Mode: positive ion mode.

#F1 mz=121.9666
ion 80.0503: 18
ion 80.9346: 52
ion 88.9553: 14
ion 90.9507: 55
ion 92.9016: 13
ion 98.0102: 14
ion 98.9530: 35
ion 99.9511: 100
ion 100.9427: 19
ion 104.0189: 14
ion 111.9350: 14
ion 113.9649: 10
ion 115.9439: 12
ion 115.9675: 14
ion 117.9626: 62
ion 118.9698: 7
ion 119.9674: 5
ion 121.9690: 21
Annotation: Likely inorganic or metal-containing ion. This scan alone may not settle the call. RT 564 s.

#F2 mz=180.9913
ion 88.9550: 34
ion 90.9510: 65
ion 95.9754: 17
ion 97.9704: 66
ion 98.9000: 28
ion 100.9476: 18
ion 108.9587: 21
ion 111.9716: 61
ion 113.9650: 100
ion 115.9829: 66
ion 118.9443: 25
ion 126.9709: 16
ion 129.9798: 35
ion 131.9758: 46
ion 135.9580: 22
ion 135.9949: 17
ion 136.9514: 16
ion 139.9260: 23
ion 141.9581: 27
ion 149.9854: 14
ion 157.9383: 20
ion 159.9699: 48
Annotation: Likely inorganic or metal-containing ion. RT 565 s.

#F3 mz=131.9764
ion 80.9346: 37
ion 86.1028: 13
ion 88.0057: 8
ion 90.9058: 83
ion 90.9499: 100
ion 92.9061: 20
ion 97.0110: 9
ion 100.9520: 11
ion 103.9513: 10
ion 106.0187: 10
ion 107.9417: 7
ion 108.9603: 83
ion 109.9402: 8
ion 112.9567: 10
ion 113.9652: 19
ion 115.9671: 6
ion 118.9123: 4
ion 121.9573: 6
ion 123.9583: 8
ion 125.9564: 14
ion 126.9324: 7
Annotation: Likely inorganic or metal-containing ion. RT 565 s.

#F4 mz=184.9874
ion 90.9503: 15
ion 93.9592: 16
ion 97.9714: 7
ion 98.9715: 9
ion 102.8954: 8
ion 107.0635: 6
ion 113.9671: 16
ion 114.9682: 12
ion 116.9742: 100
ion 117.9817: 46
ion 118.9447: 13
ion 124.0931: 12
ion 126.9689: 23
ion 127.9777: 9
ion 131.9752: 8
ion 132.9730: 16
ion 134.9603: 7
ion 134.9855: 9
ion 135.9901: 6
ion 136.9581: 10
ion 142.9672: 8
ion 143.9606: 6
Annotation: Likely inorganic or metal-containing ion. This scan alone may not settle the call. RT 565 s.

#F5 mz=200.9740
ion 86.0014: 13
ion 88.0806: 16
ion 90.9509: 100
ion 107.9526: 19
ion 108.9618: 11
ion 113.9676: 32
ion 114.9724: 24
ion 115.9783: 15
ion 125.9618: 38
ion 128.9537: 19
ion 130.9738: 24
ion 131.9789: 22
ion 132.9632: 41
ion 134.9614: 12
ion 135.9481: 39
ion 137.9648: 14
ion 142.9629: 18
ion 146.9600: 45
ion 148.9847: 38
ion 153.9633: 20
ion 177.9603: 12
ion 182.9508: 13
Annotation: Likely inorganic or metal-containing ion. This scan alone may not settle the call. RT 566 s.

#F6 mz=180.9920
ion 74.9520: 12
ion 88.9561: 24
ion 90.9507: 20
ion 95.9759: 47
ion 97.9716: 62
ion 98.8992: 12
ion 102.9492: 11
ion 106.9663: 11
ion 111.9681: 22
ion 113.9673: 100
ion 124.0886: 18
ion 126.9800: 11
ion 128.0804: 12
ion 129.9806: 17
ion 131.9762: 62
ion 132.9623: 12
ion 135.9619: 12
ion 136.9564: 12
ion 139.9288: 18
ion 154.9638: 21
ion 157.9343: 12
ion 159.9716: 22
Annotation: Likely inorganic or metal-containing ion. RT 566 s.

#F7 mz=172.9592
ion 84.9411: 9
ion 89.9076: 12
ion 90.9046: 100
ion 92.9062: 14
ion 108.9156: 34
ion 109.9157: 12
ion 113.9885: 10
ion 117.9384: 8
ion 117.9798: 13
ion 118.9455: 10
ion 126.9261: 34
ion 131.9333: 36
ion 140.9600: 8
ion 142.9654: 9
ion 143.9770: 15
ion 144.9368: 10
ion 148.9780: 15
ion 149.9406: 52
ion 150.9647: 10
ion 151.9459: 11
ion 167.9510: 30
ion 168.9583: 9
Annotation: Likely inorganic or metal-containing ion. RT 566 s.

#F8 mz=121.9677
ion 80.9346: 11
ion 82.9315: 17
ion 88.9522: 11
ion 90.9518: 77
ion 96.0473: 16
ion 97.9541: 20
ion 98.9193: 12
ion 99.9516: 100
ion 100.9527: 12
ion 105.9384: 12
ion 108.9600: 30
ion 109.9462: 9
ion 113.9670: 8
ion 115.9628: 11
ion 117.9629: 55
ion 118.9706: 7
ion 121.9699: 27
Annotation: Likely inorganic or metal-containing ion. RT 568 s.

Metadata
Organisms in the study include: Mus musculus, Leishmania major
Instrument: maXis
Study: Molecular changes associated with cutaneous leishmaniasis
